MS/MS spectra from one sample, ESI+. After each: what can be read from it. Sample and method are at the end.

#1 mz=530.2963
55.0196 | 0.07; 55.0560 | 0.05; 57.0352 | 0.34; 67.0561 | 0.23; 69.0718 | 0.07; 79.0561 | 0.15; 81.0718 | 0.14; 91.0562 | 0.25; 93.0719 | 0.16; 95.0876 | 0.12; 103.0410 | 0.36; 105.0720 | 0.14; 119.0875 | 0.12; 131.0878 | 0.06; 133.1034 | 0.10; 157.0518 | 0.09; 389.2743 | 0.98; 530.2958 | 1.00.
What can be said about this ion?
Tentative composition C27H40N5O6+. This spectrum alone may not be enough to confirm it. Eluted at 10.7 min.

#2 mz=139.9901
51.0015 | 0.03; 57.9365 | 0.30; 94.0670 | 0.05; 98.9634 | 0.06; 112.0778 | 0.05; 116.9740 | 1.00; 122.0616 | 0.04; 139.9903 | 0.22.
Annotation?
Likely inorganic or metal-containing ion. Confidence 0.80. Eluted at 10.8 min.

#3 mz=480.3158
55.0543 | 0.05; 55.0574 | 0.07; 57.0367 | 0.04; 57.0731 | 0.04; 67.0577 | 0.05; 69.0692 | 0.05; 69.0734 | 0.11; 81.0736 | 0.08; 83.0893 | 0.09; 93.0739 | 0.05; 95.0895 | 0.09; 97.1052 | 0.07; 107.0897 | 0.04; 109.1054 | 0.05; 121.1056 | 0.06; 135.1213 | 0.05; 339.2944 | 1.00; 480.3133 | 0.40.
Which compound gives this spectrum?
Tentative composition C23H46NO9+. This spectrum alone may not be enough to confirm it. Eluted at 10.9 min.

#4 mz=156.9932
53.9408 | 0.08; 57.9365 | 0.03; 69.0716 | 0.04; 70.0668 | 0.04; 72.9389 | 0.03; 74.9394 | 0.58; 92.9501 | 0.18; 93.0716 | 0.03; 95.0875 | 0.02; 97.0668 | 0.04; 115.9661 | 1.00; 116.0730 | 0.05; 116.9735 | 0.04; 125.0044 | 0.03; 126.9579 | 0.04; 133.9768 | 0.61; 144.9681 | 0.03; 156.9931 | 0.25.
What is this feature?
Likely inorganic or metal-containing ion. Confidence 0.80. Eluted at 11.5 min.

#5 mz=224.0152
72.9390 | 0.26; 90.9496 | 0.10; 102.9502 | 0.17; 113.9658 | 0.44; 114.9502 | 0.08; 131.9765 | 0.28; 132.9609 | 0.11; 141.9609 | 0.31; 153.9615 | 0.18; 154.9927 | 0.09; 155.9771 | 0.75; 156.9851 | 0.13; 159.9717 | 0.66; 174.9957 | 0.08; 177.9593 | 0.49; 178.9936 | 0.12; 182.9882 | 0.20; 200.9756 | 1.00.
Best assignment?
Likely inorganic or metal-containing ion. Confidence 0.80. Eluted at 11.2 min.

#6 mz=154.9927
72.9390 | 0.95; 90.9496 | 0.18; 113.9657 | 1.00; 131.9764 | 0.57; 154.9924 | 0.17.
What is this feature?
Likely inorganic or metal-containing ion. Confidence 0.80. Eluted at 11.7 min.

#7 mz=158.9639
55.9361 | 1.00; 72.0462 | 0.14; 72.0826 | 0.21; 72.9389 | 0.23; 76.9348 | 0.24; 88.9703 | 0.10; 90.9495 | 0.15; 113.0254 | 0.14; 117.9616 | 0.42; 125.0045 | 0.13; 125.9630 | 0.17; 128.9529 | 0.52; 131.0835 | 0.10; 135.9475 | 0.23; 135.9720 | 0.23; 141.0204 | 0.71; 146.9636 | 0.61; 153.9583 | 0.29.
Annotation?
Likely inorganic or metal-containing ion. Confidence 0.80. Eluted at 11.2 min.

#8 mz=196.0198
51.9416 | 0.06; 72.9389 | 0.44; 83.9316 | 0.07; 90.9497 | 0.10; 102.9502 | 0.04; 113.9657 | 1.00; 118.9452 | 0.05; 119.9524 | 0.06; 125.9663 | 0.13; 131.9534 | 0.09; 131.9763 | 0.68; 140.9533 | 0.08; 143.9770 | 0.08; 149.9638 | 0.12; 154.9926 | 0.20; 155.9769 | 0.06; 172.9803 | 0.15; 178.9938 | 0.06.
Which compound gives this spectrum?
Likely inorganic or metal-containing ion. Confidence 0.80. Eluted at 10.9 min.

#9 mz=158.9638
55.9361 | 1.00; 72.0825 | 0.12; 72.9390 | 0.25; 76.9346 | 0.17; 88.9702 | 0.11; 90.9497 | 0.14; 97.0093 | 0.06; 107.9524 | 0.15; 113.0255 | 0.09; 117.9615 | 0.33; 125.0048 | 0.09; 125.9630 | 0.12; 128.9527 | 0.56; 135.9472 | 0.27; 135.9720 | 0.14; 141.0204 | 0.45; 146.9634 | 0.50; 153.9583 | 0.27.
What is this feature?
Likely inorganic or metal-containing ion. Confidence 0.80. Eluted at 11.6 min.

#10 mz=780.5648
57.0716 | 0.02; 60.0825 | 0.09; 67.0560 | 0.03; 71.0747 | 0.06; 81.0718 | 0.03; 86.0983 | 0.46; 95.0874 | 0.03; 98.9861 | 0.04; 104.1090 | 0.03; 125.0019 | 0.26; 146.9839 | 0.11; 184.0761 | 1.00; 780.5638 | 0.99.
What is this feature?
Tentative composition C43H84KNO6P+. This ion alone may not settle the call. Confidence 0.53. Eluted at 11.6 min.
Annotated peaks: 184.0761 = C12H10NO+; 780.5638 = C43H84KNO6P+ (precursor)

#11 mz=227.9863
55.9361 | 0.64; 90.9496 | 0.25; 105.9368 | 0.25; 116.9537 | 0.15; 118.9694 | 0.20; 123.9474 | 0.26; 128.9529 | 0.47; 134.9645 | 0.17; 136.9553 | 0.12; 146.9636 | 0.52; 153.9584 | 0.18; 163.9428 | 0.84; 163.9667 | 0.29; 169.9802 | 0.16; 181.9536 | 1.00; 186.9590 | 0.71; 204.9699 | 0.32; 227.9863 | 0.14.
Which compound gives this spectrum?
Likely inorganic or metal-containing ion. Confidence 0.80. Eluted at 11.3 min.

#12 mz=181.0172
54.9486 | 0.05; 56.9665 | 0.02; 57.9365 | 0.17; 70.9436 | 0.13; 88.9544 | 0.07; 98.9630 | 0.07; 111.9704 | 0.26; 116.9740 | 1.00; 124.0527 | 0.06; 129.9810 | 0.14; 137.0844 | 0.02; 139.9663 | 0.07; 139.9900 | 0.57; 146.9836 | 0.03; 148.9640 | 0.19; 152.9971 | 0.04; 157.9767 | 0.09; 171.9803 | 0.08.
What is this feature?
Likely inorganic or metal-containing ion. Confidence 0.80. Eluted at 11.9 min.

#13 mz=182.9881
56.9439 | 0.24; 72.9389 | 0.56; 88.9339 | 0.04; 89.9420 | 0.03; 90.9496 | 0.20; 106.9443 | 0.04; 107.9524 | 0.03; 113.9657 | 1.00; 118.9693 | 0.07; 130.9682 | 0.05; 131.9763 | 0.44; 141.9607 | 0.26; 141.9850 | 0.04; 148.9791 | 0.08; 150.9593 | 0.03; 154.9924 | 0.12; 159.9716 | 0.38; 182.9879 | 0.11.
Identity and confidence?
Likely inorganic or metal-containing ion. Confidence 0.80. Eluted at 11.5 min.

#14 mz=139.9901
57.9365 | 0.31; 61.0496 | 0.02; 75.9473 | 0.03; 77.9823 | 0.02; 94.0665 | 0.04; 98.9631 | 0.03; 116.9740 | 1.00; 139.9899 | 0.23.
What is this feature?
Likely inorganic or metal-containing ion. Confidence 0.80. Eluted at 11.4 min.

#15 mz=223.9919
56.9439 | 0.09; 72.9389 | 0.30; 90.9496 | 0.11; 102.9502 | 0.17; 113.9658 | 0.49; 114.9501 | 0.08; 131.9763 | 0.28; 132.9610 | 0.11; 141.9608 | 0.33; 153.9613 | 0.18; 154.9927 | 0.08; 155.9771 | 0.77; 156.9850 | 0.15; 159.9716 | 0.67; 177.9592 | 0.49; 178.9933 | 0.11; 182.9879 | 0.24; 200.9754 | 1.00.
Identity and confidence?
Likely inorganic or metal-containing ion. Confidence 0.80. Eluted at 11.1 min.

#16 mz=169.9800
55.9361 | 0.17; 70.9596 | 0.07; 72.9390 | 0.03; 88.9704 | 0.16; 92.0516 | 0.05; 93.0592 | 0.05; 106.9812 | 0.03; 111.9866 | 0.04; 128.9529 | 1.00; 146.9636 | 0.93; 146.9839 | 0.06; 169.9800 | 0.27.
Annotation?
Likely inorganic or metal-containing ion. Confidence 0.80. Eluted at 11.3 min.

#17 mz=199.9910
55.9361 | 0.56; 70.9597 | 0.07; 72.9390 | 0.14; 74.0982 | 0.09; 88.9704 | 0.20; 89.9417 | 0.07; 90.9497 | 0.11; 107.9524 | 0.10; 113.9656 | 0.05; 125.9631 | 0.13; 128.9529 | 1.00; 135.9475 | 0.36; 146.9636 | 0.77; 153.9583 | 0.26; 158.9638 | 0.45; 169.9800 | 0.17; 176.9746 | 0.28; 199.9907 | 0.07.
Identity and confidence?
Likely inorganic or metal-containing ion. Confidence 0.80. Eluted at 11.5 min.

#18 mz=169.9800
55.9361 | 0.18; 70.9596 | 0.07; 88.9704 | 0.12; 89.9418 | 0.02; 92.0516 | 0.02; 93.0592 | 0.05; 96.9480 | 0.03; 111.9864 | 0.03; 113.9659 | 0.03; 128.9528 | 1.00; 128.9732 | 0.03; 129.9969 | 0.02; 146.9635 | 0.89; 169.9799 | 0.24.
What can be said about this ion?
Likely inorganic or metal-containing ion. Confidence 0.80. Eluted at 12.0 min.

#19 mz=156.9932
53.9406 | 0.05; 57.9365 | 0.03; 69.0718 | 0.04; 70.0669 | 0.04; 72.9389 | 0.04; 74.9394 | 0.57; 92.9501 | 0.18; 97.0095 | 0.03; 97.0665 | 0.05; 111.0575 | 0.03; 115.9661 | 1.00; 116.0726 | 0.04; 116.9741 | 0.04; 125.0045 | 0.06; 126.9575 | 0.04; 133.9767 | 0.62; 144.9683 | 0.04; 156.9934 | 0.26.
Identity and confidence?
Likely inorganic or metal-containing ion. Confidence 0.80. Eluted at 11.9 min.

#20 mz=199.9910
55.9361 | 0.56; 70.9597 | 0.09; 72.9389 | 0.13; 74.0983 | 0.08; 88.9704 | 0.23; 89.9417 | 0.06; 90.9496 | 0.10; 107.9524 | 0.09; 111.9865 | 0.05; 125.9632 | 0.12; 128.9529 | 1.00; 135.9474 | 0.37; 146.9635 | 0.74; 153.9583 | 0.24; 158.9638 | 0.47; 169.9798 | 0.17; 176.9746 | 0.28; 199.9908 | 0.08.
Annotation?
Likely inorganic or metal-containing ion. Confidence 0.80. Eluted at 11.8 min.

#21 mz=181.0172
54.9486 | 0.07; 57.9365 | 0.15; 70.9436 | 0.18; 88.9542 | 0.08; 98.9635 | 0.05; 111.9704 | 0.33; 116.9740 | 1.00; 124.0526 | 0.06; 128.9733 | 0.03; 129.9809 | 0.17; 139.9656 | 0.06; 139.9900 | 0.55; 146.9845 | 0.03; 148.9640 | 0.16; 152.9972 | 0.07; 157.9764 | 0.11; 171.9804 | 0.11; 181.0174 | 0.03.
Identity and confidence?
Likely inorganic or metal-containing ion. Confidence 0.80. Eluted at 11.4 min.

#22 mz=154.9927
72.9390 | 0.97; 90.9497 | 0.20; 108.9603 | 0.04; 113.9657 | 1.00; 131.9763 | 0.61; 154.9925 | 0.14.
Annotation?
Likely inorganic or metal-containing ion. Confidence 0.80. Eluted at 10.8 min.

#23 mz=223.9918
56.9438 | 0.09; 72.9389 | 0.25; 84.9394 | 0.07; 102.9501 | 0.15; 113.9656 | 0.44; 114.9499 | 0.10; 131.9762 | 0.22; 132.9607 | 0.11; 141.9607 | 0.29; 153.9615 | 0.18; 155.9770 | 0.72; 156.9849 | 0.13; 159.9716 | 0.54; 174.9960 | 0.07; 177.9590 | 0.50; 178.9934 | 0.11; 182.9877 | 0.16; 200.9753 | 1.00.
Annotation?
Likely inorganic or metal-containing ion. Confidence 0.80. Eluted at 11.6 min.

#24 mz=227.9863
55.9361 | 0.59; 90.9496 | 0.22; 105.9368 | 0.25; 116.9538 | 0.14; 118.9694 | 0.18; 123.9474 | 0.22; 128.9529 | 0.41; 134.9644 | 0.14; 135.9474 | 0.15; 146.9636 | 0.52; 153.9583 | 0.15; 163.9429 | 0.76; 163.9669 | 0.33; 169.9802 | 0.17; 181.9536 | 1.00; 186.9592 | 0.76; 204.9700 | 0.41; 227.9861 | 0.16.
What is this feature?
Likely inorganic or metal-containing ion. Confidence 0.80. Eluted at 12.0 min.

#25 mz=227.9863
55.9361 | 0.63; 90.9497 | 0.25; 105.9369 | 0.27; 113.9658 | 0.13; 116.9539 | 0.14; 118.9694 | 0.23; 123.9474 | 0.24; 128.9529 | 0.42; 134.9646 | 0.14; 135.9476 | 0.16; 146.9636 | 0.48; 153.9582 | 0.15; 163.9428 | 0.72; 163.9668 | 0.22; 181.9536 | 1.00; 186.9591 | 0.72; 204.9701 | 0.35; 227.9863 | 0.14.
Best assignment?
Likely inorganic or metal-containing ion. Confidence 0.80. Eluted at 10.9 min.

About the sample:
Species: Homo sapiens
Study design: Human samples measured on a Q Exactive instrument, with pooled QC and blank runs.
Sample metadata: method: Q Exactive
Project: data grenoble-08-06-2020-blabla
MassIVE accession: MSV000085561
